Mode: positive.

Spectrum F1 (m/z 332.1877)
332.188 = 100% = C16H30NO4S+ precursor
132.012 = 38% = C4H6NO2S+
212.113 = 30%
93.071 = 24% = C7H9+
315.165 = 21% = C16H27O4S+ (loss of NH3)
258.120 = 21%
230.124 = 19%
97.011 = 19% = C5H5S+
154.125 = 18%
86.007 = 18% = C3H4NS+
315.201 = 17%
97.066 = 16% = C6H9O+
297.188 = 15%
135.082 = 9% = C9H11O+ (loss of C7H19NO3S)
109.102 = 9% = C8H13+
151.059 = 9% = C9H11S+ (loss of C7H19NO4)
67.055 = 9% = C5H7+
286.187 = 9%
169.070 = 8%
109.066 = 7% = C7H9O+
76.022 = 7% = C2H6NS+
195.087 = 7%
Call: C16H30NO4S+; most likely C16H29NO4S as [M+H]+. No structure assigned. tR 240 s.
Chance of each structure for C16H29NO4S [M+H]+: CCCCOC(=O)CCCCCCCC1NC(C(=O)O)CS1 (in silico), p=0.15; other, p=0.85

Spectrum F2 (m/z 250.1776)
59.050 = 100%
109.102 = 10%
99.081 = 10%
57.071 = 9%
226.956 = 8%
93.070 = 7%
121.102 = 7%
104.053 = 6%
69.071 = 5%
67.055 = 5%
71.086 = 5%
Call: Fragments with one fitting formula: 109.102 C8H13+, 99.081 C6H11O+, 69.071 C5H9+, 67.055 C5H7+, 59.050 C3H7O+, 57.071 C4H9+. tR 240 s.

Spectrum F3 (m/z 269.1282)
269.128 = 100% = C16H17N2O2+ precursor
224.107 = 57% = C15H14NO+ (loss of CH3NO)
226.110 = 54% = C14H14N2O+•
241.133 = 46% = C15H17N2O+ (loss of CO)
254.109 = 17%
196.113 = 15% = C14H14N+ (loss of C2H3NO2)
225.107 = 13%
237.079 = 12% = C15H11NO2+•
209.084 = 11% = C14H11NO+•
227.117 = 11% = C14H15N2O+ (loss of C2H2O)
251.122 = 10%
242.141 = 9%
106.066 = 9% = C7H8N+ (loss of C9H9NO2)
213.142 = 8%
172.078 = 6%
134.061 = 5% = C8H8NO+ (loss of C8H9NO)
198.095 = 4%
252.104 = 3%
198.117 = 3%
210.090 = 3%
181.091 = 3%
255.112 = 3%
Call: C16H17N2O2+; most likely C16H16N2O2 as [M+H]+. No structure assigned. tR 243 s.

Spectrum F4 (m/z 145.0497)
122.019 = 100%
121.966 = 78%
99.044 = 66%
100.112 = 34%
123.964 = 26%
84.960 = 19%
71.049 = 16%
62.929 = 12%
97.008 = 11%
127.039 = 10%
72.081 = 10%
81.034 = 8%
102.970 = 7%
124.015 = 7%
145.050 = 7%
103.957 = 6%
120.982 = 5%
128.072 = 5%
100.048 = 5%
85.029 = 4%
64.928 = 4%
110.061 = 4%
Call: The ion is C6H9O4+. Some main peaks are unassigned, so the spectrum may be mixed. tR 245 s.

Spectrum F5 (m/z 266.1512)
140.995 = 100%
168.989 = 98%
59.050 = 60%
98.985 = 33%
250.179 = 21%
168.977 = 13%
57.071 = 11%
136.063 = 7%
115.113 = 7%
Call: The ion is C13H25KNO2+. This ion alone may not settle the call. Some main peaks are unassigned, so the spectrum may be mixed. tR 246 s.

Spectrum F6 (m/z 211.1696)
95.085 = 100% = C7H11+ (loss of C6H12O2)
81.070 = 52% = C6H9+ (loss of C7H14O2)
109.101 = 52% = C8H13+ (loss of C5H10O2)
83.086 = 46% = C6H11+ (loss of C7H12O2)
175.148 = 44% = C13H19+ (loss of 2 H2O)
67.055 = 34% = C5H7+ (loss of C8H16O2)
119.086 = 33%
97.101 = 33% = C7H13+ (loss of C6H10O2)
93.071 = 32% = C7H9+ (loss of C6H14O2)
69.071 = 28% = C5H9+ (loss of C8H14O2)
88.077 = 26%
133.103 = 24%
55.055 = 22% = C4H7+ (loss of C9H16O2)
193.161 = 18%
107.086 = 11% = C8H11+ (loss of C5H12O2)
151.150 = 10%
105.071 = 10% = C8H9+ (loss of C5H14O2)
97.066 = 9% = C6H9O+ (loss of C7H14O)
91.055 = 9% = C7H7+ (loss of C6H16O2)
111.081 = 9% = C7H11O+ (loss of C6H12O)
137.097 = 8%
147.118 = 8%
Call: Likely the lipid FA 13:1;O (C13H24O3, [M+H-H2O]+). tR 248 s.

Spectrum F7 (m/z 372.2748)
355.263 = 100%
133.101 = 54% = C10H13+
159.117 = 44% = C12H15+
117.070 = 42% = C9H9+
161.096 = 41% = C11H13O+
91.054 = 35% = C7H7+
131.086 = 32% = C10H11+
119.085 = 28% = C9H11+
145.101 = 26% = C11H13+
301.216 = 25% = C20H29O2+ (loss of H9NO3)
161.133 = 25% = C12H17+
81.070 = 25% = C6H9+
67.055 = 23% = C5H7+
105.070 = 23% = C8H9+
147.119 = 23%
71.086 = 22% = C5H11+
337.258 = 20%
93.071 = 19% = C7H9+
95.086 = 19% = C7H11+
107.087 = 19% = C8H11+
173.135 = 18%
356.273 = 17%
Call: The ion is C20H38NO5+. Class: Fatty Acyls. tR 249 s.
Chance of each structure for C20H34O5 [M+NH4]+: 13,14-dihydro-15-keto-PGF2alpha (LMFA03010027), CCCCCC(=O)CCC1C(O)CC(O)C1CC=CCCCC(=O)O, p=0.12; other, p=0.88

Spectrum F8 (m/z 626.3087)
179.048 = 100%
139.112 = 73% = C9H15O+
233.059 = 58%
162.022 = 57% = C5H8NO3S+
319.226 = 46% = C20H31O3+
76.022 = 39% = C2H6NS+
301.216 = 33% = C20H29O2+
69.071 = 32% = C5H9+
129.074 = 31% = C7H13S+
308.089 = 30%
217.161 = 20% = C12H25OS+
86.097 = 19% = C5H12N+
147.082 = 17%
144.013 = 16% = CH6NO7+
95.086 = 15% = C7H11+
163.114 = 14%
121.066 = 13% = C8H9O+
165.092 = 8%
55.019 = 7% = C3H3O+
130.051 = 7% = C5H8NO3+
93.071 = 7% = C7H9+
283.207 = 7%
Call: C30H48N3O9S+; most likely C30H47N3O9S as [M+H]+. No structure assigned. A better scan would help confirm this. tR 250 s.
Chance of each structure for C30H47N3O9S [M+H]+: CCCCCC(=O)CC(C=CCC=CCC=CCCCC(=O)O)SCC(NC(=O)CCC(N)C(=O)O)C(=O)NCC(=O)O (in silico), p=0.11; CCCCCC=CCC=CC=CC=CC(NC(CCC(=O)NC(CS)C(=O)NCC(=O)O)C(=O)O)C(O)CCCC(=O)O, p=0.09; CCCCCC(O)C(C=CC=CC=CCC=CCCCC(=O)O)N(CC(=O)O)C(=O)C(CS)NC(=O)CCC(N)C(=O)O, p=0.08; 14,15-LTC4 (LMFA03020031), CCCCCC(O)C(C=CC=CC=CCC=CCCCC(=O)O)SCC(NC(=O)CCC(N)C(=O)O)C(=O)NCC(=O)O, p=0.03; other, p=0.69

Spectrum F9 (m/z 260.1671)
260.167 = 100% = C13H26NO2S+ precursor
243.141 = 72% = C13H23O2S+ (loss of NH3)
156.174 = 62% = C10H22N+ (loss of C3H4O2S)
214.162 = 32% = C12H24NS+ (loss of CH2O2)
81.070 = 31% = C6H9+ (loss of C7H17NO2S)
95.085 = 29% = C7H11+ (loss of C6H15NO2S)
87.026 = 22% = C4H7S+ (loss of C9H19NO2)
83.086 = 16% = C6H11+ (loss of C7H15NO2S)
69.070 = 15% = C5H9+ (loss of C8H17NO2S)
67.055 = 15% = C5H7+ (loss of C8H19NO2S)
101.042 = 14% = C5H9S+ (loss of C8H17NO2)
76.022 = 13% = C2H6NS+ (loss of C11H20O2)
116.053 = 12% = C5H10NS+ (loss of C8H16O2)
157.178 = 11%
86.991 = 10% = C3H3OS+ (loss of C10H23NO)
244.144 = 9%
55.055 = 7% = C4H7+
58.996 = 7% = C2H3S+
97.102 = 7% = C7H13+ (loss of C6H13NO2S)
105.002 = 6% = C3H5O2S+ (loss of C10H21N)
57.071 = 6% = C4H9+
171.122 = 5%
Call: [M+H]+ of C13H25NO2S; best candidate, uncertain: 2-nonyl-1,3-thiazolidine-4-carboxylic acid, CCCCCCCCCC1NC(C(=O)O)CS1. Class: Carboxylic acids and derivatives. tR 251 s.
Chance of each structure for C13H25NO2S [M+H]+: 2-nonyl-1,3-thiazolidine-4-carboxylic acid, CCCCCCCCCC1NC(C(=O)O)CS1, p=0.57; other, p=0.43

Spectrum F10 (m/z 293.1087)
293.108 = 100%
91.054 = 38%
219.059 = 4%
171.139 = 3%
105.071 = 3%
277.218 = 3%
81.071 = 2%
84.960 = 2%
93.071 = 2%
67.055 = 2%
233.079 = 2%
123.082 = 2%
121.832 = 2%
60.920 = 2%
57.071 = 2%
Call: [M+H]+ of C19H17OP, probably Benzyldiphenylphosphine oxide, O=P(Cc1ccccc1)(c1ccccc1)c1ccccc1. tR 258 s.

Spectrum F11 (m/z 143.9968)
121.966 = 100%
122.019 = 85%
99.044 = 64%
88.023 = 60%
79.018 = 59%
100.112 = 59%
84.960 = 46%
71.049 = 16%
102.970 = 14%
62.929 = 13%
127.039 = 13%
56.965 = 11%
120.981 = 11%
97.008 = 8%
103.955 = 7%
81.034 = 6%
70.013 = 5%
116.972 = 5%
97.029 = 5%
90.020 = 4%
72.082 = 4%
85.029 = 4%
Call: Fragments with one fitting formula: 79.018 C5H3O+. tR 266 s.

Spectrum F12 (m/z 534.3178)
184.073 = 100% = C5H15NO4P+
104.107 = 93% = C5H14NO+
86.096 = 17% = C5H12N+
534.321 = 12% = C26H49NO8P+ precursor
125.001 = 5%
105.112 = 5%
185.079 = 4%
60.082 = 4% = C3H10N+
Call: Likely the lipid PC 18:2 (C26H48NO8P, [M+H]+). tR 268 s.

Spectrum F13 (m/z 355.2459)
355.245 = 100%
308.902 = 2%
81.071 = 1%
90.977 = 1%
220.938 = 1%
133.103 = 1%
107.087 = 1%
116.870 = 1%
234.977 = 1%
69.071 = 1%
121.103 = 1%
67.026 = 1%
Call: The ion is C18H36NaO5+. This ion alone may not settle the call. tR 268 s.

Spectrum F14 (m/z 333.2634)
279.231 = 100% = C18H31O2+ (loss of 3 H2O)
81.070 = 84% = C6H9+
95.085 = 73% = C7H11+
109.101 = 58% = C8H13+
67.055 = 51% = C5H7+
135.117 = 44% = C10H15+ (loss of C8H22O5)
57.070 = 43% = C4H9+
113.096 = 42% = C7H13O+
123.117 = 35% = C9H15+
133.101 = 35% = C10H13+
121.101 = 34% = C9H13+
127.112 = 31% = C8H15O+
85.101 = 29% = C6H13+
93.070 = 26% = C7H9+
280.235 = 26%
187.133 = 22% = C10H19O3+ (loss of C8H18O2)
69.070 = 22% = C5H9+
107.085 = 21% = C8H11+
85.065 = 20% = C5H9O+
139.112 = 18% = C9H15O+ (loss of C9H22O4)
261.221 = 17% = C18H29O+ (loss of H8O4)
153.128 = 17% = C10H17O+ (loss of C8H20O4)
Call: C18H37O5+; most likely C18H36O5 as [M+H]+. No structure assigned. tR 269 s.
Chance of each structure for C18H36O5 [M+H]+: 9,11,12-trihydroxyoctadecanoic acid, CCCCCCC(O)C(O)CC(O)CCCCCCCC(=O)O, p=0.09; 10,11,12-trihydroxyoctadecanoic acid, CCCCCCC(O)C(O)C(O)CCCCCCCCC(=O)O, p=0.06; 9,10,12-trihydroxyoctadecanoic acid, CCCCCCC(O)CC(O)C(O)CCCCCCCC(=O)O, p=0.05; other, p=0.80

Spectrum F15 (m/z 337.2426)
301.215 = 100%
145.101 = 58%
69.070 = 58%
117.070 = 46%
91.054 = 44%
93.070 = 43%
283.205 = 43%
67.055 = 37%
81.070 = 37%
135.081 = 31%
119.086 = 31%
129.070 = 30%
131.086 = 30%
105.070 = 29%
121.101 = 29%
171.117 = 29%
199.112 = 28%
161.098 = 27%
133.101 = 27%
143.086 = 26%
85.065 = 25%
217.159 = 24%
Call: Fragments with one fitting formula: 145.101 C11H13+, 133.101 C10H13+, 131.086 C10H11+, 129.070 C10H9+, 121.101 C9H13+, 119.086 C9H11+, 117.070 C9H9+, 105.070 C8H9+, 93.070 C7H9+, 91.054 C7H7+, 81.070 C6H9+, 69.070 C5H9+, 67.055 C5H7+. Possible markers: 91.054 (benzyl or tropylium). tR 269 s.

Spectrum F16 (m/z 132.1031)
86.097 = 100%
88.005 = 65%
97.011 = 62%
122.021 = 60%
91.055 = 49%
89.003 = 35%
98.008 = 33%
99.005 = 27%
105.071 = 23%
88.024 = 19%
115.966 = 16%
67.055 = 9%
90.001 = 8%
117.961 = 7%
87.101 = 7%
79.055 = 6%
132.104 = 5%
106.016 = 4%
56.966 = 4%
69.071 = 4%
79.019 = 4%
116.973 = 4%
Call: [M+H]+ of C6H13NO2; a weak lead is Leucine, CC(C)CC(N)C(=O)O or something close to it. Some main peaks are unassigned, so the spectrum may be mixed. tR 270 s.

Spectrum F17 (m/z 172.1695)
172.170 = 100% = C10H22NO+ precursor
88.076 = 26% = C4H10NO+ (loss of C6H12)
150.014 = 21%
102.091 = 14% = C5H12NO+ (loss of C5H10)
122.019 = 14%
74.060 = 7% = C3H8NO+ (loss of C7H14)
89.071 = 7%
57.070 = 6% = C4H9+ (loss of C6H13NO)
72.045 = 5% = C3H6NO+ (loss of C7H16)
116.107 = 3% = C6H14NO+ (loss of C4H8)
71.086 = 3% = C5H11+ (loss of C5H11NO)
132.004 = 3%
149.941 = 3%
99.004 = 2%
148.979 = 2%
69.071 = 2% = C5H9+ (loss of C5H13NO)
85.102 = 2% = C6H13+ (loss of C4H9NO)
83.086 = 1% = C6H11+ (loss of C4H11NO)
89.080 = 1%
Call: [M+H]+ of C10H21NO; best candidate, uncertain: Decanamide, CCCCCCCCCC(N)=O. Class: Fatty Acyls. tR 271 s.
Chance of each structure for C10H21NO [M+H]+: Decanamide, CCCCCCCCCC(N)=O, p=0.68; other, p=0.32

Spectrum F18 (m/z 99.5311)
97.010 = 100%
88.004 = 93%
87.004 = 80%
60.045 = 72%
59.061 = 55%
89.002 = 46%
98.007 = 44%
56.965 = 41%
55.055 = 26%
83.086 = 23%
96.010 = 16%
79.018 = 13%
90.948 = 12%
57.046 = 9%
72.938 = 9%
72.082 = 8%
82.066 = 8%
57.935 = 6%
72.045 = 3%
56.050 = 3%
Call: No annotation. tR 271 s.

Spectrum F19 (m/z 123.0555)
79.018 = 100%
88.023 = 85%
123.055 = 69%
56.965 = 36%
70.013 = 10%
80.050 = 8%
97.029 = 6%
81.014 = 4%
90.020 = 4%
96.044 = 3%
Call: C6H7N2O+; most likely C6H6N2O as [M+H]+. No structure assigned. tR 276 s.

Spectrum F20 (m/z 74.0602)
74.060 = 100% = C3H8NO+ precursor
56.050 = 54% = C3H6N+ (loss of H2O)
57.034 = 24% = C3H5O+ (loss of NH3)
59.522 = 18%
71.029 = 16%
68.527 = 10%
60.521 = 5%
69.526 = 2%
60.022 = 2%
55.055 = 2%
72.029 = 2%
Call: C3H8NO+; most likely C3H7NO as [M+H]+. No structure assigned. tR 280 s.
Chance of each structure for C3H7NO [M+H]+: Aminoacetone, CC(=O)CN, p=0.25; Propanamide, CCC(N)=O, p=0.04; 3-Aminopropanal, NCCC=O, p=0.03; other, p=0.68

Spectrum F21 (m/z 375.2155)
375.215 = 100% = C20H32NaO5+ precursor
235.097 = 6% = C13H15O4+ (loss of C7H17NaO)
195.065 = 2% = C10H11O4+ (loss of C10H21NaO)
125.997 = 2%
152.901 = 1%
57.060 = 1%
Call: Ion formula probably C20H32NaO5+. A better scan would help confirm this. tR 281 s.

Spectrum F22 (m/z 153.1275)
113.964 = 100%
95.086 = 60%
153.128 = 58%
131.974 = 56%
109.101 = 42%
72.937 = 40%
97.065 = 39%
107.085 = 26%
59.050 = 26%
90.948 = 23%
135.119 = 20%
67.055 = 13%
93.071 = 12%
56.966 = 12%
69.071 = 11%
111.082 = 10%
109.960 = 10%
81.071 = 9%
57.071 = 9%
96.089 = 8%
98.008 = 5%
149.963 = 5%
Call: The ion is C10H17O+. tR 284 s.

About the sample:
Sample origin: Mus musculus
Mass spectrometer: Q-Exactive
Preparation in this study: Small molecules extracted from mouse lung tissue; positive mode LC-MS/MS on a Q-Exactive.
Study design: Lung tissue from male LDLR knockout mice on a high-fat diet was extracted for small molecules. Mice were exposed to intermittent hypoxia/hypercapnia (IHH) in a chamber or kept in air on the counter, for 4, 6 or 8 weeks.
Material: lung tissue
Treatment: air control
Time: 6 weeks
Genotype: LDLR knockout
Setting: On counter
Medium: high-fat diet
Latitude and longitude as deposited: 32.84 N, 117.26 W
Method: positive mode LC-MS/MS, Q-Exactive
Dataset: Mouse Lung Tissue Extract
Tags: Mouse, Lung
